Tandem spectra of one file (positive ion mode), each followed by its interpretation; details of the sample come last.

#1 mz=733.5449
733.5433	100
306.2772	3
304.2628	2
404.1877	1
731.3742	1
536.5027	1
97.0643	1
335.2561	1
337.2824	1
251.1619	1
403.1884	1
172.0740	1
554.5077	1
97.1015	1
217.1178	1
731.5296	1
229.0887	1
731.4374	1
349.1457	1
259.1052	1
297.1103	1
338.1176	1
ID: Low-mass fragments fit 97.1015 C7H13+, 97.0643 C6H9O+. Elutes at 11.3 min.

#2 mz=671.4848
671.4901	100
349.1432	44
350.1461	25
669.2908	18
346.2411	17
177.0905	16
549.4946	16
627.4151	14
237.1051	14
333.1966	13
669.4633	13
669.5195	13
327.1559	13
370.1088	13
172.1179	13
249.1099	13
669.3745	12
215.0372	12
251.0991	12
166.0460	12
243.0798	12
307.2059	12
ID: Low-mass fragments fit 172.1179 C6H14N5O+. Elutes at 12.0 min.

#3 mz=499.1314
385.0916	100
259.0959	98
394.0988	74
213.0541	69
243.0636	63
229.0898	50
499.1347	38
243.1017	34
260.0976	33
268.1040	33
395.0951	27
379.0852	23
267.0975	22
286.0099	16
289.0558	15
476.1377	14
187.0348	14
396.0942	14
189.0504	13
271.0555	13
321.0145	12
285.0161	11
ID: Formula candidates: C22H24N2NaO10+ 0.32. Elutes at 15.0 min.

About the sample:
Species: Citrus sinensis
Acquired on: maXis 4G
Preparation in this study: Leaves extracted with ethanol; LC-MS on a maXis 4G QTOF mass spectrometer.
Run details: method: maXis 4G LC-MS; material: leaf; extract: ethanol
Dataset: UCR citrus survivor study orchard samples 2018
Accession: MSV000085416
